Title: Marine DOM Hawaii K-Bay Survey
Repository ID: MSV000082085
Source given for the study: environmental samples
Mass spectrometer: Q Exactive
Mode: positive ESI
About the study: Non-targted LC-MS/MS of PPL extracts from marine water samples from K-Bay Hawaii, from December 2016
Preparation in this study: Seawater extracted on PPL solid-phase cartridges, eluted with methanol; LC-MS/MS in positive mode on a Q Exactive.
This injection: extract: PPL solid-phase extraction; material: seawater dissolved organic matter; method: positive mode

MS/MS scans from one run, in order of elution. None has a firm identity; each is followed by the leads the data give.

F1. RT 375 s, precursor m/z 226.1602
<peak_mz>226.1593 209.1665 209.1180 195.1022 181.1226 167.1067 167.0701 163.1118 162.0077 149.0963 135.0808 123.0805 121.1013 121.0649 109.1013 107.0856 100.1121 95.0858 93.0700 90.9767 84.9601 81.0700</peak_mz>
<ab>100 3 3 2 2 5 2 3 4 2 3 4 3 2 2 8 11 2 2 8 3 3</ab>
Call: Fragments with one fitting formula: 121.1013 C9H13+, 107.0856 C8H11+, 95.0858 C7H11+, 93.0700 C7H9+, 81.0700 C6H9+.

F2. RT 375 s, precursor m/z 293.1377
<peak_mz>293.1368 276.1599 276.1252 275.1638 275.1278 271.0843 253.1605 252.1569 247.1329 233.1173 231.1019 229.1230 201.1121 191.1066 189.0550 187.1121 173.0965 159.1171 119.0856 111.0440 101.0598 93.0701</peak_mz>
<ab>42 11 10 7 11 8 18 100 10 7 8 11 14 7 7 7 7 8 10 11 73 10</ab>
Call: Best ion formula, uncertain: C16H21O5+. This scan alone may not settle the call.
Peak formulas, by exact mass: 93.0701 C7H9+; 101.0598 C5H9O2+; 111.0440 C6H7O2+; 119.0856 C9H11+; 159.1171 C12H15+; 173.0965 C12H13O+; 187.1121 C13H15O+; 189.0550 C11H9O3+; 191.1066 C12H15O2+; 201.1121 C10H17O4+ loss of C6H4O; 229.1230 C15H17O2+ loss of CH2O2 + H2O; 231.1019 C14H15O3+ loss of C2H6O2; 233.1173 C14H17O3+ loss of C2H4O2; 247.1329 C15H19O3+ loss of CH2O2; 275.1278 C16H19O4+ loss of H2O; 293.1368 precursor

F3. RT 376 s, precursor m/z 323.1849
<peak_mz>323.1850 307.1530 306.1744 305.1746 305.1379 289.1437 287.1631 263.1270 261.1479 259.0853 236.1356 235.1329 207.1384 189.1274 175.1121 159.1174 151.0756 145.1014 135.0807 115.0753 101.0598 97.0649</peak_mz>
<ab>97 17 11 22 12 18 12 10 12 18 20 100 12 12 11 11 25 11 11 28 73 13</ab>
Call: Best ion formula, uncertain: C18H27O5+.
Peak formulas, by exact mass: 97.0649 C6H9O+; 101.0598 C5H9O2+; 115.0753 C6H11O2+; 135.0807 C9H11O+; 145.1014 C11H13+; 151.0756 C9H11O2+; 159.1174 C12H15+; 175.1121 C12H15O+; 189.1274 C13H17O+; 207.1384 C13H19O2+; 235.1329 C14H19O3+ loss of C4H8O2; 261.1479 C16H21O3+ loss of C2H6O2; 263.1270 C15H19O4+ loss of C3H8O; 287.1631 C18H23O3+ loss of 2 H2O; 289.1437 C17H21O4+ loss of CH6O; 305.1746 C18H25O4+ loss of H2O; 307.1530 C17H23O5+ loss of CH4; 323.1850 precursor

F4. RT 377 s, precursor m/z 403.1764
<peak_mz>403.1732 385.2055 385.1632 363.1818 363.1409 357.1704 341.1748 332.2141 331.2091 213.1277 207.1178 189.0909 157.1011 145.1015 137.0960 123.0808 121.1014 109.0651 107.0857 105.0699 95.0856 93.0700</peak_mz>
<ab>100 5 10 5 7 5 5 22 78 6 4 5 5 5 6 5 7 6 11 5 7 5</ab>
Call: Best ion formula, uncertain: C22H27O7+. This scan alone may not settle the call.

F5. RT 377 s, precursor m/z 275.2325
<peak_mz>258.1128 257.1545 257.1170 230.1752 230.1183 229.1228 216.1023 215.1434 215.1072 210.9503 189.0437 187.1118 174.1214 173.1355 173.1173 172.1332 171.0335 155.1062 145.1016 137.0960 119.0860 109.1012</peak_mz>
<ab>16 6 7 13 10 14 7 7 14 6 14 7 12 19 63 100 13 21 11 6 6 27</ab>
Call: Precursor loses C2H7N to 230.1752. Candidate ion formulas, none certain: C14H31N2O3+ (score 0.11, explains 41%).

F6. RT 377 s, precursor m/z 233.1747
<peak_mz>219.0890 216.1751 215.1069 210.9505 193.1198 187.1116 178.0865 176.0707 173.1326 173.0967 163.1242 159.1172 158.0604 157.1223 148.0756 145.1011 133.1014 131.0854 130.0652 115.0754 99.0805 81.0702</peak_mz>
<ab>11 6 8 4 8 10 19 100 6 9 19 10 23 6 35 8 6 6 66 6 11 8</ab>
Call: Fragments with one fitting formula: 130.0652 C9H8N+. Commonly read as 130.0652 (indole methylene), though other structures fit.

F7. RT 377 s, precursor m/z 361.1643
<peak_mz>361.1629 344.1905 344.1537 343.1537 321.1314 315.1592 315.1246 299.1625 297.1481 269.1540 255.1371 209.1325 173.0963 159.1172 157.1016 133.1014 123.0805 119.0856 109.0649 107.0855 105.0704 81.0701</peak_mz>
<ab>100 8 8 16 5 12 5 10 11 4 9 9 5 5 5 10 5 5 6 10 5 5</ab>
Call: C20H25O6+; most likely C20H24O6 as [M+H]+. No structure assigned.
Peak formulas, by exact mass: 81.0701 C6H9+; 105.0704 C8H9+; 107.0855 C8H11+; 109.0649 C7H9O+; 119.0856 C9H11+; 123.0805 C8H11O+; 133.1014 C10H13+; 157.1016 C12H13+; 159.1172 C12H15+; 173.0963 C12H13O+; 209.1325 C16H17+; 255.1371 C17H19O2+; 269.1540 C18H21O2+ loss of C2H4O4; 297.1481 C19H21O3+ loss of CH2O2 + H2O; 299.1625 C19H23O3+ loss of CH2O3; 315.1246 C18H19O5+ loss of C2H6O; 315.1592 C19H23O4+ loss of CH2O2; 321.1314 C17H21O6+ loss of C3H4; 343.1537 C20H23O5+ loss of H2O; 361.1629 precursor

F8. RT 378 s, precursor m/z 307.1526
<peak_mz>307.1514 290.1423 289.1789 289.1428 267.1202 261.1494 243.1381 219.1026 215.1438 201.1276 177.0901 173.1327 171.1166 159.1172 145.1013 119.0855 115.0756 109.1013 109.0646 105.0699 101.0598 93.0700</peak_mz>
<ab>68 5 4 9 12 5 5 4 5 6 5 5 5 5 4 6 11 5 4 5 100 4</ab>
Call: Best ion formula, uncertain: C15H24NaO5+.
Peak formulas, by exact mass: 93.0700 C7H9+; 101.0598 C5H9O2+; 105.0699 C8H9+; 109.0646 C7H9O+; 109.1013 C8H13+; 115.0756 C6H11O2+; 119.0855 C9H11+; 145.1013 C11H13+; 159.1172 C12H15+; 171.1166 C13H15+; 173.1327 C13H17+; 177.0901 C11H13O2+; 201.1276 C14H17O+; 215.1438 C15H19O+ loss of H5NaO4; 219.1026 C13H15O3+ loss of C2H9NaO2; 267.1202 C12H20NaO5+ loss of C3H4; 289.1428 C15H22NaO4+ loss of H2O; 307.1514 precursor

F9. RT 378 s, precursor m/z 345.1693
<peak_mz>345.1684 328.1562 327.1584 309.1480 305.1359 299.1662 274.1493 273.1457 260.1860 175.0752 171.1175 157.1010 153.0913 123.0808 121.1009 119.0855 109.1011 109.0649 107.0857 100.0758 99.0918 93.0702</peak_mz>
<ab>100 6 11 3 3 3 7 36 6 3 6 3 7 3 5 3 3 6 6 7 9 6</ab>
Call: The ion is C20H25O5+.

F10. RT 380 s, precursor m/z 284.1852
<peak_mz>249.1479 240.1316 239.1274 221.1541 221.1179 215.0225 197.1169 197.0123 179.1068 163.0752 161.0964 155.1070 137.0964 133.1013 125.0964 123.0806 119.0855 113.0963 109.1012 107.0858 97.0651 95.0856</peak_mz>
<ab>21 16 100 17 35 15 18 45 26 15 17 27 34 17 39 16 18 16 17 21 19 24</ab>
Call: C15H26NO4+; most likely C15H22O4 as [M+NH4]+. No structure assigned. This scan alone may not settle the call.
Peak formulas, by exact mass: 95.0856 C7H11+; 97.0651 C6H9O+; 107.0858 C8H11+; 109.1012 C8H13+; 113.0963 C7H13O+; 119.0855 C9H11+; 123.0806 C8H11O+; 125.0964 C8H13O+; 133.1013 C10H13+; 137.0964 C9H13O+; 155.1070 C9H15O2+; 179.1068 C11H15O2+; 197.1169 C11H17O3+ loss of C4H9NO; 221.1179 C13H17O3+ loss of C2H9NO; 221.1541 C14H21O2+ loss of CH5NO2; 239.1274 C13H19O4+ loss of C2H7N; 249.1479 C15H21O3+ loss of H2O + NH3

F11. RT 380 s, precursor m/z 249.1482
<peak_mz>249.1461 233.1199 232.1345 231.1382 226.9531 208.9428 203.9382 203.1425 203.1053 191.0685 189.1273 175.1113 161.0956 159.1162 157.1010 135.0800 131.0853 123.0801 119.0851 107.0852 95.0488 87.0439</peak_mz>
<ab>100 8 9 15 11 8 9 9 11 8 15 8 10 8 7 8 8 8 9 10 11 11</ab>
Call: Precursor loses H2O to 231.1382, CH2O2 to 203.1425, C2H4O2 to 189.1273. Fragments with one fitting formula: 157.1010 C12H13+, 131.0853 C10H11+, 119.0851 C9H11+, 107.0852 C8H11+, 87.0439 C4H7O2+.

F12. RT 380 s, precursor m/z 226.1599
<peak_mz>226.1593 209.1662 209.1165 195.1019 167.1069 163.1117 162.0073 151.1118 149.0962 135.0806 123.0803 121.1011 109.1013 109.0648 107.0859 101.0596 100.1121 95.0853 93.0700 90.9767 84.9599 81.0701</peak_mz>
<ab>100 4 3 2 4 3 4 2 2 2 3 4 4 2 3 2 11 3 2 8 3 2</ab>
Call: Fragments with one fitting formula: 121.1011 C9H13+, 107.0859 C8H11+, 95.0853 C7H11+, 93.0700 C7H9+, 81.0701 C6H9+.

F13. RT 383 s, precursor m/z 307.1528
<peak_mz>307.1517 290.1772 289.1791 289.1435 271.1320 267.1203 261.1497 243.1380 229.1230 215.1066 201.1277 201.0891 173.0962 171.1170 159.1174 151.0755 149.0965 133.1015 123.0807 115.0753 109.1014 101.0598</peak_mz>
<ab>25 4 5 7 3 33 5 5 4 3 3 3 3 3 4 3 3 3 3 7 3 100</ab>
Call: Best ion formula, uncertain: C15H24NaO5+.
Peak formulas, by exact mass: 101.0598 C5H9O2+; 115.0753 C6H11O2+; 159.1174 C12H15+; 267.1203 C12H20NaO5+ loss of C3H4; 307.1517 precursor

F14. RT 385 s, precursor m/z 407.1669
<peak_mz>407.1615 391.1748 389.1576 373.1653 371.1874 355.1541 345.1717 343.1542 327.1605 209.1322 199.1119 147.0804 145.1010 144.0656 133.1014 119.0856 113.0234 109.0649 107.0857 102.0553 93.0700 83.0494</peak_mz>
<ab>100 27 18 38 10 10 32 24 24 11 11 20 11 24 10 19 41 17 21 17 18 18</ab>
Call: Precursor loses H2O to 389.1576. Fragments with one fitting formula: 145.1010 C11H13+, 144.0656 C6H10NO3+, 133.1014 C10H13+, 119.0856 C9H11+, 113.0234 C5H5O3+, 107.0857 C8H11+, 102.0553 C4H8NO2+, 93.0700 C7H9+.

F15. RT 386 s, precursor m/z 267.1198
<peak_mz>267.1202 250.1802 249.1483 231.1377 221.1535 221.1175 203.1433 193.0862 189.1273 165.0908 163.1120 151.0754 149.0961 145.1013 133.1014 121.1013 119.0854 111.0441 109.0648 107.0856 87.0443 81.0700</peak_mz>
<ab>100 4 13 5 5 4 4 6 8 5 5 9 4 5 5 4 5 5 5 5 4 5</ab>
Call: C12H20NaO5+; most likely C12H20O5 as [M+Na]+. No structure assigned. This scan alone may not settle the call.
Peak formulas, by exact mass: 81.0700 C6H9+; 87.0443 C4H7O2+; 107.0856 C8H11+; 109.0648 C7H9O+; 111.0441 C6H7O2+; 119.0854 C9H11+; 121.1013 C9H13+; 133.1014 C10H13+; 145.1013 C11H13+; 149.0961 C10H13O+; 151.0754 C9H11O2+; 163.1120 C11H15O+; 165.0908 C10H13O2+; 193.0862 C11H13O3+ loss of CH7NaO2; 267.1202 precursor

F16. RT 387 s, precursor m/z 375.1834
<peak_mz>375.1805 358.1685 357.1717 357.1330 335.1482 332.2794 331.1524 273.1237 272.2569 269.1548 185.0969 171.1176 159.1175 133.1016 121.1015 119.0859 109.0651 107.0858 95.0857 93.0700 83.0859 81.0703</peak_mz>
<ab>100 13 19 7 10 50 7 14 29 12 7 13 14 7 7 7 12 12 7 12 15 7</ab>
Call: Precursor loses H2O to 357.1717. Fragments with one fitting formula: 171.1176 C13H15+, 159.1175 C12H15+, 133.1016 C10H13+, 121.1015 C9H13+, 119.0859 C9H11+, 107.0858 C8H11+, 95.0857 C7H11+, 93.0700 C7H9+, 83.0859 C6H11+, 81.0703 C6H9+.

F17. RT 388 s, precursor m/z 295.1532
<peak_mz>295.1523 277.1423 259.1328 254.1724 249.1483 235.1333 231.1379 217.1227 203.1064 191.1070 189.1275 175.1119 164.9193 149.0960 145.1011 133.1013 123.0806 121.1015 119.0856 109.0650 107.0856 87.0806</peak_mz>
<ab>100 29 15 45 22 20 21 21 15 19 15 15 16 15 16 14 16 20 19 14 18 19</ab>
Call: C16H23O5+; most likely C16H22O5 as [M+H]+. No structure assigned.
Candidates for C16H22O5 [M+H]+, with the chance of each: CC1CCC2C3(CC3)C(=O)OC3OC4(C)CCC1C32OO4, p=7%; C=C1C(=O)OC2OC3(C)CCC4C(C)CCC1(C)C24OO3, p=5%; CC1=C(C=O)OC2OC3(C)CCC4C(C)CCC1C24OO3, p=4%; something else, p=84%
Peak formulas, by exact mass: 87.0806 C5H11O+; 107.0856 C8H11+; 109.0650 C7H9O+; 119.0856 C9H11+; 121.1015 C9H13+; 123.0806 C8H11O+; 133.1013 C10H13+; 145.1011 C11H13+; 149.0960 C10H13O+; 175.1119 C12H15O+; 189.1275 C13H17O+; 191.1070 C12H15O2+; 203.1064 C13H15O2+ loss of C3H8O3; 217.1227 C14H17O2+ loss of C2H6O3; 231.1379 C15H19O2+ loss of CH2O2 + H2O; 235.1333 C14H19O3+ loss of C2H4O2; 249.1483 C15H21O3+ loss of CH2O2; 259.1328 C16H19O3+ loss of 2 H2O; 277.1423 C16H21O4+ loss of H2O; 295.1523 precursor

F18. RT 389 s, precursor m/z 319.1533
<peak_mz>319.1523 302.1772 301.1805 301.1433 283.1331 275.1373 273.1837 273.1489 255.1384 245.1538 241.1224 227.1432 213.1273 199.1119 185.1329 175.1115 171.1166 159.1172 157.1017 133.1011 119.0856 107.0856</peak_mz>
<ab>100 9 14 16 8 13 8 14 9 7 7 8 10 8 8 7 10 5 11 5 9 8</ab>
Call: C18H23O5+; most likely C18H22O5 as [M+H]+. No structure assigned.
Peak formulas, by exact mass: 107.0856 C8H11+; 119.0856 C9H11+; 133.1011 C10H13+; 157.1017 C12H13+; 159.1172 C12H15+; 171.1166 C13H15+; 175.1115 C12H15O+; 185.1329 C14H17+; 199.1119 C14H15O+; 213.1273 C15H17O+; 227.1432 C16H19O+ loss of C2H4O4; 241.1224 C16H17O2+ loss of C2H6O3; 245.1538 C16H21O2+ loss of C2H2O3; 255.1384 C17H19O2+ loss of CH2O2 + H2O; 273.1489 C17H21O3+ loss of CH2O2; 283.1331 C18H19O3+ loss of 2 H2O; 301.1433 C18H21O4+ loss of H2O; 319.1523 precursor

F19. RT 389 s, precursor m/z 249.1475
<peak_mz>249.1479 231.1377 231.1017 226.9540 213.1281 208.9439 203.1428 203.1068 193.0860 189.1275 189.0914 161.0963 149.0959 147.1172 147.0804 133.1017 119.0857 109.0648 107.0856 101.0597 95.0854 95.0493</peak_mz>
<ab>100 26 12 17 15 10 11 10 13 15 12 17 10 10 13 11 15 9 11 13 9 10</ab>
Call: C15H21O3+; most likely C15H20O3 as [M+H]+. No structure assigned.
Peak formulas, by exact mass: 95.0493 C6H7O+; 95.0854 C7H11+; 101.0597 C5H9O2+; 107.0856 C8H11+; 109.0648 C7H9O+; 119.0857 C9H11+; 133.1017 C10H13+; 147.0804 C10H11O+; 147.1172 C11H15+; 149.0959 C10H13O+; 161.0963 C11H13O+ loss of C4H8O2; 189.0914 C12H13O2+ loss of C3H8O; 189.1275 C13H17O+ loss of C2H4O2; 193.0860 C11H13O3+ loss of C4H8; 203.1068 C13H15O2+ loss of C2H6O; 203.1428 C14H19O+ loss of CH2O2; 213.1281 C15H17O+ loss of 2 H2O; 231.1377 C15H19O2+ loss of H2O; 249.1479 precursor

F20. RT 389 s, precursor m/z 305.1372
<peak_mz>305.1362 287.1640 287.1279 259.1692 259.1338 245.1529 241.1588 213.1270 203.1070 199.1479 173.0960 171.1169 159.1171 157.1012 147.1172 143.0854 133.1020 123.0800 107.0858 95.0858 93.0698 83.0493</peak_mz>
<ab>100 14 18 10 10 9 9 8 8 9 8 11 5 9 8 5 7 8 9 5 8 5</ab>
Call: Best ion formula, uncertain: C15H22NaO5+.
Peak formulas, by exact mass: 83.0493 C5H7O+; 93.0698 C7H9+; 95.0858 C7H11+; 107.0858 C8H11+; 123.0800 C8H11O+; 133.1020 C10H13+; 143.0854 C11H11+; 147.1172 C11H15+; 157.1012 C12H13+; 159.1171 C12H15+; 171.1169 C13H15+; 173.0960 C12H13O+; 203.1070 C13H15O2+; 213.1270 C15H17O+ loss of H5NaO4; 305.1362 precursor

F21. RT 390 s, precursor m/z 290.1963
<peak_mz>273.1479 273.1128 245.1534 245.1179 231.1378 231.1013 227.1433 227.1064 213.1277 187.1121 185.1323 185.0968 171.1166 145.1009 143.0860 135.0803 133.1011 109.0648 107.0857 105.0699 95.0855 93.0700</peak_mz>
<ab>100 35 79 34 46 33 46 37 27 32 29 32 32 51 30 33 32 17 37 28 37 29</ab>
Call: Best ion formula, uncertain: C14H28NO5+. This spectrum alone may not be enough to confirm it.

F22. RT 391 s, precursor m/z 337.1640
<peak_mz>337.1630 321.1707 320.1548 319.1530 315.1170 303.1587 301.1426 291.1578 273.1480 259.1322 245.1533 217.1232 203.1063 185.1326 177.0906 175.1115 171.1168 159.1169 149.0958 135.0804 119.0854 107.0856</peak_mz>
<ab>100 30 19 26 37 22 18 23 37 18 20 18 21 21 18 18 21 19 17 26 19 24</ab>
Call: C18H25O6+; most likely C18H24O6 as [M+H]+. No structure assigned.
Peak formulas, by exact mass: 107.0856 C8H11+; 119.0854 C9H11+; 135.0804 C9H11O+; 149.0958 C10H13O+; 159.1169 C12H15+; 171.1168 C13H15+; 175.1115 C12H15O+; 177.0906 C11H13O2+; 185.1326 C14H17+; 203.1063 C13H15O2+; 217.1232 C14H17O2+; 245.1533 C16H21O2+ loss of C2H4O4; 259.1322 C16H19O3+ loss of C2H6O3; 273.1480 C17H21O3+ loss of CH2O2 + H2O; 291.1578 C17H23O4+ loss of CH2O2; 301.1426 C18H21O4+ loss of 2 H2O; 319.1530 C18H23O5+ loss of H2O; 337.1630 precursor
